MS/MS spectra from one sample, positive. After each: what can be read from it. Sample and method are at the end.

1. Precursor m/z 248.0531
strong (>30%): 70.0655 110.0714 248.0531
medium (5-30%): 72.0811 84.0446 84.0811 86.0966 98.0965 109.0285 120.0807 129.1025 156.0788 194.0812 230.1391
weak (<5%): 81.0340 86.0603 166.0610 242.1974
Tentative composition C10H11NNaO5+. Another ion of the same compound would help confirm this. Retention time: 433 s.

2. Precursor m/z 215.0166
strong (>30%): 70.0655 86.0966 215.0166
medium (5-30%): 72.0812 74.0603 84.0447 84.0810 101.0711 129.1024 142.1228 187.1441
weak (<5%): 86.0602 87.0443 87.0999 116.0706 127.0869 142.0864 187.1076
Small ions: 87.0443 C4H7O2+. Retention time: 442 s.

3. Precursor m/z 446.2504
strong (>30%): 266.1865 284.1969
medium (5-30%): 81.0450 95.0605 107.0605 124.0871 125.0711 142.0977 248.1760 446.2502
C20H36N3O8+; most likely C20H35N3O8 as [M+H]+. No structure assigned. Estimated probability 0.78. Retention time: 440 s.
Fragment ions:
m/z 81.0450 C4H5N2+
m/z 95.0605 C5H7N2+
m/z 107.0605 C6H7N2+
m/z 124.0871 C6H10N3+
m/z 125.0711 C6H9N2O+
m/z 142.0977 C6H12N3O+
m/z 248.1760 C14H22N3O+ (C6H14O7 lost)
m/z 266.1865 C14H24N3O2+ (C6H12O6 lost)
m/z 284.1969 C14H26N3O3+ (C6H10O5 lost)
m/z 446.2502 precursor

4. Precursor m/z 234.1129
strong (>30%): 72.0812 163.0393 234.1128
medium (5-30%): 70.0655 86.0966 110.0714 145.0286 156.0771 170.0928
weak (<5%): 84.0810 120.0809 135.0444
Tentatively 3-(3,4-dihydroxyphenyl)-1-pyrrolidin-1-ylprop-2-en-1-one, O=C(C=Cc1ccc(O)c(O)c1)N1CCCC1 (C13H15NO3, [M+H]+). Likely class: Cinnamic acids and derivatives. Estimated probability 0.58. Retention time: 440 s.
Fragment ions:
m/z 70.0655 C4H8N+ (C9H8O3 lost)
m/z 72.0812 C4H10N+ (C9H6O3 lost)
m/z 86.0966 C5H12N+ (C8H4O3 lost)
m/z 120.0809 C8H10N+ (C5H6O3 lost)
m/z 135.0444 C8H7O2+ (C5H9NO lost)
m/z 145.0286 C9H5O2+ (C4H11NO lost)
m/z 163.0393 C9H7O3+ (C4H9N lost)
m/z 234.1128 precursor
Chance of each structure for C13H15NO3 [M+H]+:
3-(3,4-dihydroxyphenyl)-1-pyrrolidin-1-ylprop-2-en-1-one, O=C(C=Cc1ccc(O)c(O)c1)N1CCCC1: 0.58
something else: 0.42

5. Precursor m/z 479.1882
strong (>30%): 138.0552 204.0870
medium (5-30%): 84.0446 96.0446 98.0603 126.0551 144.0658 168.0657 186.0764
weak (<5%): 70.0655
Likely (NAG)(NAM)-None, CC(=O)NC1C(OC2C(CO)OC(O)C(NC(C)=O)C2OC(C)C(=O)O)OC(CO)C(O)C1O or a close isomer (C19H32N2O13, [M+H-H2O]+). Likely class: Organooxygen compounds. Estimated probability 0.82. Retention time: 434 s.
Fragment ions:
m/z 84.0446 C4H6NO+
m/z 96.0446 C5H6NO+
m/z 98.0603 C5H8NO+
m/z 126.0551 C6H8NO2+
m/z 138.0552 C7H8NO2+
m/z 144.0658 C6H10NO3+
m/z 168.0657 C8H10NO3+
m/z 186.0764 C8H12NO4+
m/z 204.0870 C8H14NO5+
Chance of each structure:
(NAG)(NAM)-None, CC(=O)NC1C(OC2C(CO)OC(O)C(NC(C)=O)C2OC(C)C(=O)O)OC(CO)C(O)C1O as [M+H-H2O]+: 0.35
(NAG)(anNAM)-None, CC(=O)NC1C(OC2C3COC(O3)C(NC(C)=O)C2OC(C)C(=O)O)OC(CO)C(O)C1O as [M+H]+: 0.07
beta-MurNAc-(1->4)-GlcpNAc, CC(=O)NC1C(O)OC(CO)C(OC2OC(CO)C(O)C(OC(C)C(=O)O)C2NC(C)=O)C1O as [M+H-H2O]+: 0.07
CC(=O)NC1C(OC(=O)C(C)OC2C(O)C(CO)OC(O)C2NC(C)=O)OC(CO)C(O)C1O as [M+H-H2O]+: 0.03
something else: 0.48

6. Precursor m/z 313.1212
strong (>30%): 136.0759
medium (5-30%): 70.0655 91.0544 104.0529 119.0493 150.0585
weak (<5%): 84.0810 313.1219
[M+H]+ of C14H20N2O4S; a weak lead is Tyr-Met, CSCCC(NC(=O)C(N)Cc1ccc(O)cc1)C(=O)O or something close to it. Estimated probability 0.65. Retention time: 433 s.
Fragment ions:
m/z 70.0655 C4H8N+
m/z 91.0544 C7H7+
m/z 104.0529 C4H10NS+
m/z 119.0493 C8H7O+ (C6H14N2O3S lost)
m/z 136.0759 C8H10NO+ (C6H11NO3S lost)
m/z 150.0585 C5H12NO2S+ (C9H9NO2 lost)
m/z 313.1219 precursor
Chance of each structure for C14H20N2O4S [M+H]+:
Tyr-Met, CSCCC(NC(=O)C(N)Cc1ccc(O)cc1)C(=O)O: 0.65
Methionyl-tyrosine, CSCCC(N)C(=O)NC(Cc1ccc(O)cc1)C(=O)O: 0.05
something else: 0.30

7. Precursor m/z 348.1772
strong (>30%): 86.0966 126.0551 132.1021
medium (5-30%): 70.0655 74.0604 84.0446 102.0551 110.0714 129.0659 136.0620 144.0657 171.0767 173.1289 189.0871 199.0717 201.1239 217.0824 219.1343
[M+H]+ of C14H25N3O7; a weak lead is Ser-Glu-Ile, CCC(C)C(NC(=O)C(CCC(=O)O)NC(=O)C(N)CO)C(=O)O or something close to it. Estimated probability 0.51. Retention time: 436 s.
Fragment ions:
m/z 70.0655 C4H8N+
m/z 74.0604 C3H8NO+
m/z 84.0446 C4H6NO+
m/z 86.0966 C5H12N+
m/z 102.0551 C4H8NO2+
m/z 110.0714 C5H8N3+
m/z 126.0551 C6H8NO2+
m/z 129.0659 C5H9N2O2+
m/z 132.1021 C6H14NO2+
m/z 144.0657 C6H10NO3+
m/z 171.0767 C7H11N2O3+ (C7H15NO4 lost)
m/z 173.1289 C8H17N2O2+ (C6H9NO5 lost)
m/z 189.0871 C7H13N2O4+ (C7H13NO3 lost)
m/z 199.0717 C8H11N2O4+ (C6H15NO3 lost)
m/z 201.1239 C9H17N2O3+ (C5H9NO4 lost)
m/z 217.0824 C8H13N2O5+ (C6H13NO2 lost)
m/z 219.1343 C9H19N2O4+ (C5H7NO3 lost)
Chance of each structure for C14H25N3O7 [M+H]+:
Ser-Glu-Ile, CCC(C)C(NC(=O)C(CCC(=O)O)NC(=O)C(N)CO)C(=O)O: 0.08
Ser-Glu-Leu, CC(C)CC(NC(=O)C(CCC(=O)O)NC(=O)C(N)CO)C(=O)O: 0.08
something else: 0.84

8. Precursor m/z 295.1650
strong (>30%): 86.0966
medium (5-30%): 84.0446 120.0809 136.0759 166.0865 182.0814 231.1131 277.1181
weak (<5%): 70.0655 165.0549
[M+H]+ of C15H22N2O4; a weak lead is H-Leu-Tyr-OH, CC(C)CC(N)C(=O)NC(Cc1ccc(O)cc1)C(=O)O or something close to it. Likely class: Carboxylic acids and derivatives. Estimated probability 0.56. Retention time: 444 s.
Fragment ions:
m/z 70.0655 C4H8N+
m/z 84.0446 C4H6NO+
m/z 86.0966 C5H12N+
m/z 120.0809 C8H10N+ (C7H13NO4 lost)
m/z 136.0759 C8H10NO+ (C7H13NO3 lost)
m/z 166.0865 C9H12NO2+ (C6H11NO2 lost)
m/z 182.0814 C9H12NO3+ (C6H11NO lost)
m/z 231.1131 C13H15N2O2+ (C2H8O2 lost)
Chance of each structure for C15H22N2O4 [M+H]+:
H-Leu-Tyr-OH, CC(C)CC(N)C(=O)NC(Cc1ccc(O)cc1)C(=O)O: 0.56
Ile-Tyr, CCC(C)C(N)C(=O)NC(Cc1ccc(O)cc1)C(=O)O: 0.11
something else: 0.33

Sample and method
Organism or sample type: Solanum lycopersicum
Mass spectrometer: Q Exactive
Sample: material: Seed; method: Scherzo column, positive ESI, Q Exactive; extract: methanol-water (1:1)
Project: Tomato Endophyte Positive Mode
